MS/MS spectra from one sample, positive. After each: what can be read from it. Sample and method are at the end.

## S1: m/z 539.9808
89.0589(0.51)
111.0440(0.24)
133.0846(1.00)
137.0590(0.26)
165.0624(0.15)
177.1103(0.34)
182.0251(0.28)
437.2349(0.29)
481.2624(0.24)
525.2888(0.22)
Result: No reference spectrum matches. No formula scored well. Fragments with one fitting formula: 89.0589 C4H9O2+. Possible markers: 89.0589 (polyethylene glycol unit). It comes off at 249 s.

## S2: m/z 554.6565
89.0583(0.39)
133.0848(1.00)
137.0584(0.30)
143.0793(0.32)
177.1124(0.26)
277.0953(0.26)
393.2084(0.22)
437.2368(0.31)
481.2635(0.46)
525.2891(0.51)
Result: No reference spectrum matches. No formula scored well. Fragments with one fitting formula: 89.0583 C4H9O2+. Possible markers: 89.0583 (polyethylene glycol unit). It comes off at 250 s.

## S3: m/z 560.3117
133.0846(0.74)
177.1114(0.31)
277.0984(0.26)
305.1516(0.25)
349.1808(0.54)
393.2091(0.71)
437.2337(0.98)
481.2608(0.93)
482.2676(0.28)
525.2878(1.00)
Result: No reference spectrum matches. No formula scored well. It comes off at 250 s.

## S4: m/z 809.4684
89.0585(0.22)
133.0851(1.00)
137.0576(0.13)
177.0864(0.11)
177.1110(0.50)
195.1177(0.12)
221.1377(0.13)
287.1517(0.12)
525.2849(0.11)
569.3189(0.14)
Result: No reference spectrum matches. No formula scored well. Fragments with one fitting formula: 89.0585 C4H9O2+. Possible markers: 89.0585 (polyethylene glycol unit). It comes off at 251 s.

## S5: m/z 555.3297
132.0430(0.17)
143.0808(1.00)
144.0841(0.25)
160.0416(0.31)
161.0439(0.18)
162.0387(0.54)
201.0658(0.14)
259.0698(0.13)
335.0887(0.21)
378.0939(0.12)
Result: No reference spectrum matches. No formula scored well. It comes off at 253 s.

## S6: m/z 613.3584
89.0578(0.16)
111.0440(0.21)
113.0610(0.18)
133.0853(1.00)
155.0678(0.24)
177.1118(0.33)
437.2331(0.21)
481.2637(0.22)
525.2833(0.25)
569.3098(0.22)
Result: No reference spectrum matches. No formula scored well. Fragments with one fitting formula: 113.0610 C6H9O2+, 89.0578 C4H9O2+. Possible markers: 89.0578 (polyethylene glycol unit). It comes off at 257 s.

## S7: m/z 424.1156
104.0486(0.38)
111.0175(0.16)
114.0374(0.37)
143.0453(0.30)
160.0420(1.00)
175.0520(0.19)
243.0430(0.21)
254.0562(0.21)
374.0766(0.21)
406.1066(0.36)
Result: Likely formula C18H21N3O7S ([M+H]+, ion C18H22N3O7S+). Estimated probability 0.89. It comes off at 266 s.
Peak formulas, by exact mass: 406.1066: C18H20N3O6S+ loss of H2O; 374.0766: C17H16N3O5S+ loss of CH6O2; 160.0420: C6H10NO2S+; 143.0453: C5H7N2O3+; 114.0374: C5H8NS+; 111.0175: C4H3N2O2+; 104.0486: C7H6N+

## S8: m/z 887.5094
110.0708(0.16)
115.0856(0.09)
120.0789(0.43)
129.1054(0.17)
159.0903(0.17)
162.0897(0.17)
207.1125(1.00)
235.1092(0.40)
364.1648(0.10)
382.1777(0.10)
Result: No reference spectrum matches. No formula scored well. Fragments with one fitting formula: 115.0856 C5H11N2O+. It comes off at 304 s.

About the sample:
Organism: Homo sapiens
Acquired on: maXis
Material: plasma
Dataset: S aureus infection biomarkers
